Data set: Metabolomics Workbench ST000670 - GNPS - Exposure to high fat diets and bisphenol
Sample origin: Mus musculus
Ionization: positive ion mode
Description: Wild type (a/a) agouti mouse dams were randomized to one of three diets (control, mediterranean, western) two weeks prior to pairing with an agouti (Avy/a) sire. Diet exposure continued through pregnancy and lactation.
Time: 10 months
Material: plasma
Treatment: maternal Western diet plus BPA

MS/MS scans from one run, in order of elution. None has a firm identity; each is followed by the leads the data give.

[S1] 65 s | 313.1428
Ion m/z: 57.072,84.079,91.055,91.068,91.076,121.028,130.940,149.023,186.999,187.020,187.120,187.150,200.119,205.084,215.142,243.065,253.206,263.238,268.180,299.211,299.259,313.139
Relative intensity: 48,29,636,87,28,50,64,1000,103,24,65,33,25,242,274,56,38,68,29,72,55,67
label: -,-,C7H7+,-,-,C7H5O2+,-,C8H5O3+,-,-,-,-,-,C12H13O3+,C15H19O+,C14H11O4+,-,-,-,-,-,-
What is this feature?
Likely Benzyl butyl phthalate, CCCCOC(=O)c1ccccc1C(=O)OCc1ccccc1 or a close isomer (C19H20O4, [M+H]+). Confidence 0.86.
Chance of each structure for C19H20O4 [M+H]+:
- Benzyl butyl phthalate, CCCCOC(=O)c1ccccc1C(=O)OCc1ccccc1, p=86%
- not listed, p=14%

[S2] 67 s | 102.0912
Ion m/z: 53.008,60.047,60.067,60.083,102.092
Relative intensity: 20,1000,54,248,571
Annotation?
Ion formula C5H12NO+; adduct and structure open. A better scan would help confirm this. Some main peaks are unassigned, so the spectrum may be mixed.

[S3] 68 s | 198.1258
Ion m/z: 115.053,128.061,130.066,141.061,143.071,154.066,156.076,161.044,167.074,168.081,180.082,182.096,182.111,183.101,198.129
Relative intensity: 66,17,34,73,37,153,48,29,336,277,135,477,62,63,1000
label: C9H7+,-,C9H8N+,-,-,C11H8N+,-,-,-,C12H10N+,-,C13H12N+,-,-,C14H16N+ precursor
Annotation?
Ion C14H16N+, likely [M+H]+ of C14H15N; structure open. Confidence 0.80.

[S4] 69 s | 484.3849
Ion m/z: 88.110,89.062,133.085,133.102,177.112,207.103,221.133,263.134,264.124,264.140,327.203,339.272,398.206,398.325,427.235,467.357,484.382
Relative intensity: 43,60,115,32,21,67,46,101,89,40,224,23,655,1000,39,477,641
label: -,-,C6H13O3+,-,-,C12H15O3+,-,-,-,-,C14H31O8+,-,-,C23H44NO4+,-,C24H51O8+,C24H54NO8+ precursor
Annotation?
Best ion formula, uncertain: C24H54NO8+. A better scan would help confirm this. Confidence 0.78.

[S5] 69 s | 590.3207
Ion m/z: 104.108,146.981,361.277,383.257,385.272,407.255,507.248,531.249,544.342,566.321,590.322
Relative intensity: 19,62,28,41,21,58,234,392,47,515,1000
label: -,C2H5NaO4P+,C23H37O3+,-,-,-,-,C27H41NaO7P+,-,-,C30H50NNaO7P+ precursor
What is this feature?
Best ion formula, uncertain: C30H50NNaO7P+. Class: Glycerophospholipids. Confidence 0.84.

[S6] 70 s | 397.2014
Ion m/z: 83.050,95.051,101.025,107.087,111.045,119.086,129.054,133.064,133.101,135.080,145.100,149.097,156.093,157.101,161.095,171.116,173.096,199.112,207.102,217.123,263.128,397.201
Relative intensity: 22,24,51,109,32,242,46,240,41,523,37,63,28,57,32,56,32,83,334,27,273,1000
label: C5H7O+,-,C4H5O3+,C8H11+,C6H7O2+,C9H11+,C6H9O3+,C9H9O+,C10H13+,C9H11O+,C11H13+,C10H13O+,-,C12H13+,C11H13O+,C13H15+,C12H13O+,C14H15O+,C12H15O3+,C14H17O2+,C15H19O4+,C24H29O5+ precursor
What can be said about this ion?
Best ion formula, uncertain: C24H29O5+. Confidence 0.58.
Chance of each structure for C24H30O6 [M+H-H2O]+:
- Dimethyldibenzylidene sorbitol, Cc1ccc(C2OC3COC(c4ccc(C)c(C)c4)OC3C(C(O)CO)O2)cc1C, p=10%
- Cc1cc(C)cc(C2OC3COC(c4cc(C)cc(C)c4)OC3C(C(O)CO)O2)c1, p=3%
- not listed, p=87%

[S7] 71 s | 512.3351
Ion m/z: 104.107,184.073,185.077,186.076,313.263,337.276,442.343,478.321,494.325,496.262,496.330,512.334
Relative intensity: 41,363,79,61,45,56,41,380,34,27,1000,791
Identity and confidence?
Best ion formula, uncertain: C24H51NO8P+. Some main peaks are unassigned, so the spectrum may be mixed.

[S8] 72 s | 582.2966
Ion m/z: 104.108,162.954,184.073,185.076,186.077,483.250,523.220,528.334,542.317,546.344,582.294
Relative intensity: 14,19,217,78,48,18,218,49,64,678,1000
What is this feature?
Best ion formula, uncertain: C28H50KNO7P+. This ion alone may not settle the call.

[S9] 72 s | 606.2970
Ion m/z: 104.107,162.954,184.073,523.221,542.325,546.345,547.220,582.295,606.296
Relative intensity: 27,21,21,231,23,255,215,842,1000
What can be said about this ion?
Best ion formula, uncertain: C30H50KNO7P+. This ion alone may not settle the call.

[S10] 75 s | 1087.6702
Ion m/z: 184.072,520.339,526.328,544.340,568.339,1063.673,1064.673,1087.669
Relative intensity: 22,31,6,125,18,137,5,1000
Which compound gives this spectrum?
Best ion formula, uncertain: C56H101N2O14P2+. This ion alone may not settle the call.

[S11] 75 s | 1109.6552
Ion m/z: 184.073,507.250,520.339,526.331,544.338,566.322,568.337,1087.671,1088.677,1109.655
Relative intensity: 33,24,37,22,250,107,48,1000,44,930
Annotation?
Ion formula C56H100N2NaO14P2+; adduct and structure open. This ion alone may not settle the call. Some main peaks are unassigned, so the spectrum may be mixed.

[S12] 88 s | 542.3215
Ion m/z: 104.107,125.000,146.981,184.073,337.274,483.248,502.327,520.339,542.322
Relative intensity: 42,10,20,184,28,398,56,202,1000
label: C5H14NO+,-,C2H5NaO4P+,-,-,C23H41NaO7P+,-,-,C26H50NNaO7P+ precursor
Which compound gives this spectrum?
Ion C26H50NNaO7P+, likely [M+Na]+ of C26H50NO7P; structure open. Class: Glycerophospholipids. Confidence 0.98.

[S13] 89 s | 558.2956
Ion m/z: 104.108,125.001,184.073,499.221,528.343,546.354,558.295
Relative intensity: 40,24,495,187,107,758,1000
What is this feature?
Ion formula C26H50KNO7P+; adduct and structure open. This ion alone may not settle the call.

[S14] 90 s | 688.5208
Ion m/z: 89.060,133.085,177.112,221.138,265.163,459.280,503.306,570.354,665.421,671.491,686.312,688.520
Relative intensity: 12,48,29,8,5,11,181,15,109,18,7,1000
label: C4H9O2+,C6H13O3+,C8H17O4+,C10H21O5+,-,C20H43O11+,C22H47O12+,-,-,C34H71O12+,-,C34H74NO12+ precursor
Annotation?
Best ion formula, uncertain: C34H74NO12+. A better scan would help confirm this. Confidence 0.71.
Chance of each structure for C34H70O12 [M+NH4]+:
- CCCCCCCCCCCCOCCOCCOCCOCCOCCOCCOCCOCCOCCOCCOCCO, p=29%
- not listed, p=71%

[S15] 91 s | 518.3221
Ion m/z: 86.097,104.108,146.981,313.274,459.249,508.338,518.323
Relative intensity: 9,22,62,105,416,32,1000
label: -,C5H14NO+,C2H5NaO4P+,C19H37O3+,C21H41NaO7P+,-,C24H50NNaO7P+ precursor
Annotation?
A weak lead: LPC 16:0, C24H50NO7P, [M+Na]+. Confidence 0.62.

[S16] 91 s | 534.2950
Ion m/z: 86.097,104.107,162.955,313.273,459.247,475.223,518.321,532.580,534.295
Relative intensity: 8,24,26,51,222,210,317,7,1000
label: -,C5H14NO+,C2H5KO4P+,C19H37O3+,-,C21H41KO7P+,-,-,C24H50KNO7P+ precursor
Annotation?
Best ion formula, uncertain: C24H50KNO7P+. Confidence 0.64.

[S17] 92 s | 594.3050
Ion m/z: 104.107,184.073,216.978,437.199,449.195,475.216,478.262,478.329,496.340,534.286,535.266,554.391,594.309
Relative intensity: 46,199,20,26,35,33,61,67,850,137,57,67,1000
label: C5H14NO+,C10H11NNaO+,-,-,C22H34NaO6S+,-,-,-,C29H47NNaO4+,C27H45NNaO6S+,C27H44NaO7S+,-,C29H49NNaO8S+ precursor
Identity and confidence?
Best ion formula, uncertain: C29H49NNaO8S+. Confidence 0.50.

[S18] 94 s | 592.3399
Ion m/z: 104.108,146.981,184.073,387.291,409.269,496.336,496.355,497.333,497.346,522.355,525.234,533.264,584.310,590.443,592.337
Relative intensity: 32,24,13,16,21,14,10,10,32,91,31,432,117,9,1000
label: C5H14NO+,C2H5NaO4P+,-,-,-,-,-,-,-,-,-,C27H43NaO7P+,-,-,C30H52NNaO7P+ precursor
What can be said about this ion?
A weak lead: LPC 22:5, C30H52NO7P, [M+Na]+. Confidence 0.62.

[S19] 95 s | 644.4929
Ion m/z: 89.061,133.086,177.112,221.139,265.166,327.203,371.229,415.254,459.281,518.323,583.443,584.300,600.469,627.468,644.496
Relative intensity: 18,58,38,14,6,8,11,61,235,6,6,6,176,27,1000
label: C4H9O2+,C6H13O3+,C8H17O4+,C10H21O5+,-,-,C16H35O9+,C18H39O10+,C20H43O11+,-,-,-,-,C32H67O11+,C32H70NO11+ precursor
Best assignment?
Ion C32H70NO11+, likely [M+NH4]+ of C32H66O11; structure open. Confidence 0.80.
Chance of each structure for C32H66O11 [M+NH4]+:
- CCCCCCCCCCCCOCCOCCOCCOCCOCCOCCOCCOCCOCCOCCO, p=49%
- not listed, p=51%

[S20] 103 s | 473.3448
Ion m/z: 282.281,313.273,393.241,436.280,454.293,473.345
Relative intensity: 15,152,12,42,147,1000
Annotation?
Ion formula C24H50NaO7+; adduct and structure open. This ion alone may not settle the call.

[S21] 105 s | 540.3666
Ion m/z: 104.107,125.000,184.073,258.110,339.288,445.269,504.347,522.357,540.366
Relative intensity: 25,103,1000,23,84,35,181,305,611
label: -,C2H6O4P+,C5H15NO4P+,-,C21H39O3+,-,C26H51NO6P+,C26H53NO7P+,C26H55NO8P+ precursor
What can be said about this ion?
A weak lead: LPC 18:0;O, C26H54NO8P, [M+H]+. A better scan would help confirm this. Confidence 0.78.

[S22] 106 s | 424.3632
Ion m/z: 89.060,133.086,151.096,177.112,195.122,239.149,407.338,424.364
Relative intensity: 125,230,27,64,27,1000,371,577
label: -,-,-,-,-,C10H23O6+,C22H47O6+,C22H50NO6+ precursor
What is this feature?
Likely Laureth-5, CCCCCCCCCCCCOCCOCCOCCOCCOCCO or a close isomer (C22H46O6, [M+NH4]+). Class: Organooxygen compounds. Confidence 0.78.
Chance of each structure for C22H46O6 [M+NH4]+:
- Laureth-5, CCCCCCCCCCCCOCCOCCOCCOCCOCCO, p=78%
- CCCCCCCCCCC(C)OCCOCCOCCOCCOCCO, p=4%
- not listed, p=18%
